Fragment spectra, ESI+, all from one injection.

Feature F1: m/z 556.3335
84.079:12 140.146:10 183.149:14[C10H19N2O+] 186.093:8 201.124:24[C9H17N2O3+] 203.056:9 211.141:18[C6H19N4O4+] 213.086:100[C9H13N2O4+] 213.129:10 214.092:16 214.177:8 229.114:22[C5H17N4O6+] 231.171:27[C11H23N2O3+] 236.187:9 252.171:10 264.914:8 269.087:8[C10H13N4O5+] 280.167:13 285.154:8 295.026:8 298.173:8 299.189:8 306.150:8 312.158:8 326.170:43[C15H24N3O5+] 327.170:19 328.165:16[C15H24N2O6+•] 411.258:10[C20H35N4O5+] 439.257:26[C21H35N4O6+] 443.241:11 444.247:12 449.803:9 463.509:13 477.157:9 511.024:9 556.331:31[C26H46N5O8+ precursor]
-> Tentative composition C26H46N5O8+. A better scan would help confirm this. Confidence 0.69. tR 3.8 min.

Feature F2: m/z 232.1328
83.081:5 86.944:6 89.039:6[C7H5+] 90.039:5 93.107:4 102.045:4 105.031:9 105.069:4[C8H9+] 109.013:6 114.921:4 114.965:4 116.048:9 118.062:5 120.045:10[C7H6NO+] 121.852:4 128.055:4 130.067:26 131.046:6 131.066:5 139.885:5 144.044:14[C9H6NO+ (loss of C5H12O)] 158.061:44[C10H8NO+ (loss of C4H10O)] 158.976:5 159.068:100[C10H9NO+•] 160.071:15 162.057:12 163.054:4 163.072:4 172.077:28 172.103:5 173.078:10 175.060:7 179.025:6 180.913:6 186.091:30[C12H12NO+ (loss of C2H6O)] 187.092:7
-> C14H18NO2+; most likely C14H17NO2 as [M+H]+. No structure assigned. A better scan would help confirm this. Confidence 0.75. tR 4.7 min.

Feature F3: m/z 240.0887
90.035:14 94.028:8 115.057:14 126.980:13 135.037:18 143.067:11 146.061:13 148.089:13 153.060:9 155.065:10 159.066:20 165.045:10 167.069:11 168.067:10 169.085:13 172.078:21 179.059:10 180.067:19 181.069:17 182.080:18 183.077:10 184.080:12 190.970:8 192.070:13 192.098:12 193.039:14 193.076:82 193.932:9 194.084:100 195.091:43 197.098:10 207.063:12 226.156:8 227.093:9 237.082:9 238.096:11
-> Mass differences fit CH2O2 to 194.084, C2H4O2 to 180.067. tR 5.0 min.

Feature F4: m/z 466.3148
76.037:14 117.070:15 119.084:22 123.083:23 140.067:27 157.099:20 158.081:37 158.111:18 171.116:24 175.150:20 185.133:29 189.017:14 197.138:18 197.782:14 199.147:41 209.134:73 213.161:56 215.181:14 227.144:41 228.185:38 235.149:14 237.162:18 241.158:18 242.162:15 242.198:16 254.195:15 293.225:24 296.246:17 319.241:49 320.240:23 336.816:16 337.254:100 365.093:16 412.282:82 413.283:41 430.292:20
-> [M+H]+ of C26H43NO6, probably glycocholic acid, CC(CCC(=O)NCC(=O)O)C1CCC2C3C(O)CC4CC(O)CCC4(C)C3CC(O)C12C. tR 5.0 min.

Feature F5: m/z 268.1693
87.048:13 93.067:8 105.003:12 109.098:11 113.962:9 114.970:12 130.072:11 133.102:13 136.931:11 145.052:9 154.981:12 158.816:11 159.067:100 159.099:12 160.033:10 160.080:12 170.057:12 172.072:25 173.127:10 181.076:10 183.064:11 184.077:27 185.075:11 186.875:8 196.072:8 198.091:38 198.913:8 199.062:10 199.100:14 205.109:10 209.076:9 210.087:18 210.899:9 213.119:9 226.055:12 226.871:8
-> C18H22NO+; most likely C18H21NO as [M+H]+. No structure assigned. Much of the strong signal is not assigned to this ion. tR 5.4 min.

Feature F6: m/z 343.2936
78.003:5 85.104:7 95.085:8[C7H11+] 99.039:5 109.097:11 110.103:4 123.114:5 130.927:6 136.037:6 136.929:5 146.023:4 157.084:6 165.160:7 167.012:5 168.049:5 172.158:7 177.125:8 201.089:8 202.970:7 209.010:7 216.908:5 235.088:5 240.232:100[C15H30NO+] 240.271:15 241.236:27 242.116:7 242.233:5 243.169:5[C12H23N2O3+] 244.177:7 256.167:4 268.083:4 272.991:6 283.123:4 289.138:7 313.201:5 341.149:6
-> Tentative composition C19H39N2O3+. Confidence 0.81. tR 5.5 min.

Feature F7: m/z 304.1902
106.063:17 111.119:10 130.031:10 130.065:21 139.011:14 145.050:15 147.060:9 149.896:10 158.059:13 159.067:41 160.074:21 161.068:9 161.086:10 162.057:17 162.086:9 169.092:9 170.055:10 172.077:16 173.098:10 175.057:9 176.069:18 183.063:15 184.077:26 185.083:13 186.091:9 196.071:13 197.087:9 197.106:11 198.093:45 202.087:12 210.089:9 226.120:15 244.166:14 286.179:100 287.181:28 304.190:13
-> Tentative composition C18H26NO3+. tR 5.5 min.

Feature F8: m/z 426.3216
105.069:13[C8H9+] 107.086:12[C8H11+] 108.085:7 128.947:10 137.133:10[C10H17+] 143.110:8 145.102:18 147.118:10[C11H15+] 148.125:8 153.094:7 159.118:13 184.122:11 185.136:14 193.122:10[C12H17O2+] 199.146:14 203.143:9[C14H19O+] 209.130:11 213.162:29[C16H21+] 227.142:11[C16H19O+] 227.180:9[C17H23+] 229.041:9 240.174:7 241.199:12 245.153:12 254.203:16 260.159:11 262.193:8 275.196:10 329.249:9[C22H33O2+ (loss of C2H11NO3)] 337.248:15 355.261:100[C24H35O2+ (loss of H9NO3)] 356.266:46 373.276:16[C24H37O3+ (loss of 2 H2O + NH3)] 393.203:7 411.226:7 424.249:7
-> [M+NH4]+ of C24H40O5; probably cholic acid, CC(CCC(=O)O)C1CCC2C3C(O)CC4CC(O)CCC4(C)C3CC(O)C12C or a near isomer. Confidence 0.90. tR 5.5 min.
Candidates for C24H40O5 [M+NH4]+, with the chance of each: cholic acid, CC(CCC(=O)O)C1CCC2C3C(O)CC4CC(O)CCC4(C)C3CC(O)C12C: 25% | Muricholic acid, CC(CCC(=O)O)C1CCC2C3C(O)C(O)C4CC(O)CCC4(C)C3CCC12C: 12% | avicholic acid, CC(CCC(=O)O)C1C(O)CC2C3C(O)CC4CC(O)CCC4(C)C3CCC21C: 5% | CC(CCC(=O)O)C1CCC2C3C(O)CC4CCC(O)CC4(C)C3CC(O)C12C: 4% | 1beta,3alpha,7alpha-Trihydroxy-5beta-cholan-24-oic Acid, CC(CCC(=O)O)C1CCC2C3C(O)CC4CC(O)CC(O)C4(C)C3CCC12C: 4% | something else: 50%

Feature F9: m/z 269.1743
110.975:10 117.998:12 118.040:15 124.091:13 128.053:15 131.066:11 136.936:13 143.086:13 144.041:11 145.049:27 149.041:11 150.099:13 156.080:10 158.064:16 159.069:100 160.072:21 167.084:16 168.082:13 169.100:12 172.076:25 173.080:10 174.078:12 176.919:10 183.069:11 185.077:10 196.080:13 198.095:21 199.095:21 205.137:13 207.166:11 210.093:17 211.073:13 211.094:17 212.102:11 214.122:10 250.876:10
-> No annotation. tR 6.0 min.

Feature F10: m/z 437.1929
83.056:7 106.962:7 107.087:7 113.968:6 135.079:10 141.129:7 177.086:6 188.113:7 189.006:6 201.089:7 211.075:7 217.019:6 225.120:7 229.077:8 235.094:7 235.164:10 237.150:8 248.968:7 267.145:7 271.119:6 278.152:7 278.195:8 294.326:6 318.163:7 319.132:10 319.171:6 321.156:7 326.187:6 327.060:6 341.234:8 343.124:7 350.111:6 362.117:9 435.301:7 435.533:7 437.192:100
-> Tentative composition C24H30NaO6+. A better scan would help confirm this. tR 6.2 min.

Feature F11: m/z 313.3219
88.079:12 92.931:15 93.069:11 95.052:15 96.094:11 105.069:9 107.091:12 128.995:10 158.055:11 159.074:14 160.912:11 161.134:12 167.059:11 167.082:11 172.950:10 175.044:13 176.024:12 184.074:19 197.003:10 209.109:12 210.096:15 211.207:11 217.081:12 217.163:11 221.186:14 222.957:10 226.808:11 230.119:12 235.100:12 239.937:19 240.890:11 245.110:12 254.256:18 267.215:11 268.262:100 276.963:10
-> Tentative composition C19H41N2O+. Much of the strong signal is not assigned to this ion. tR 6.4 min.

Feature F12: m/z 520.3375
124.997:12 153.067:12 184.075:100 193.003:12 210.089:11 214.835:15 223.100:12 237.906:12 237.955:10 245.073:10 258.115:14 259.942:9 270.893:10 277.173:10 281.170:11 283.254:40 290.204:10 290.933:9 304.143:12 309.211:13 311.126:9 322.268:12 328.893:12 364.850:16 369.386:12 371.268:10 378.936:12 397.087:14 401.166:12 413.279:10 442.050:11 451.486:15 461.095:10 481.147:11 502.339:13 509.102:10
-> Tentative composition C26H51NO7P+. tR 6.5 min.

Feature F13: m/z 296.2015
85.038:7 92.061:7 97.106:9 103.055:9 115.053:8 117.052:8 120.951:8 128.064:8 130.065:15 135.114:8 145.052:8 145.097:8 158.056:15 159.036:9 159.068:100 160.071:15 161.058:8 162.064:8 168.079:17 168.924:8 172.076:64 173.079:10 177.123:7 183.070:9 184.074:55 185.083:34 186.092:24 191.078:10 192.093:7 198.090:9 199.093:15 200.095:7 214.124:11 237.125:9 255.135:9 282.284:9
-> Small ions: 130.065 C9H8N+, 103.055 C8H7+, 85.038 C3H5N2O+. tR 6.5 min.

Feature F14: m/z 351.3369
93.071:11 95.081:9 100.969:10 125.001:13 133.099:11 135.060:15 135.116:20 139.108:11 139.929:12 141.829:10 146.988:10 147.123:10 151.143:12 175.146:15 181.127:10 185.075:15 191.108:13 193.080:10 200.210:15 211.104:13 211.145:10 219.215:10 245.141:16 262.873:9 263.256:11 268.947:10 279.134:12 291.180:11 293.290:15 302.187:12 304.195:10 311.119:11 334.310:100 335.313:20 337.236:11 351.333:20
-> A weak lead: FA 18:2 amide of putrescine, C22H42N2O, [M+H]+. Much of the strong signal is not assigned to this ion. tR 6.6 min.

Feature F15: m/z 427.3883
86.061:12[C4H8NO+] 114.987:10 121.100:10[C9H13+] 123.114:11 131.032:10 143.103:12 145.102:8[C11H13+] 155.056:13 171.817:8 176.896:13 183.211:7[C13H27+] 191.105:7[C12H15O2+] 234.896:7 248.937:8 254.963:9 260.176:8 281.114:8 285.208:7 301.131:10 307.156:8 309.127:8 311.203:7 313.173:7 313.205:7 322.161:9 324.324:100[C21H42NO+] 325.329:11 326.335:8 328.043:8 335.173:7 355.191:7 359.135:7 371.163:11 385.243:12 392.148:8 411.160:13
-> Tentative composition C25H51N2O3+. A better scan would help confirm this. Confidence 0.79. tR 6.8 min.
Candidates for C25H50N2O3 [M+H]+, with the chance of each: carboxymethyl-dimethyl-[3-(octadecanoylamino)propyl]azanium, CCCCCCCCCCCCCCCCCC(=O)NCCC[N+](C)(C)CC(=O)[O-]: 26% | CC(C)CCCCCCCCCCCCCCC(=O)NCCC[N+](C)(C)CC(=O)[O-]: 6% | something else: 68%

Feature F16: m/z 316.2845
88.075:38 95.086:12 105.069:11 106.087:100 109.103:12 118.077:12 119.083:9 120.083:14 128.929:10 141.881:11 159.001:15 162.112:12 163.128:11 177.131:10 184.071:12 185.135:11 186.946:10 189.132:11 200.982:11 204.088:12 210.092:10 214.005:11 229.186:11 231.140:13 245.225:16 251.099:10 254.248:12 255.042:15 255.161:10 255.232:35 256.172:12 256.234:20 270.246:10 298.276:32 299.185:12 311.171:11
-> The ion is C18H38NO3+. tR 6.9 min.

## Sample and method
Organism: Pseudomonas aeruginosa
Instrument: maXis
Strain: PACF09
Treatment: no bicarbonate (control)
Project: Bicarbonate and Pseudomonas 3D
Keywords: 3D Microbial culture
Accession: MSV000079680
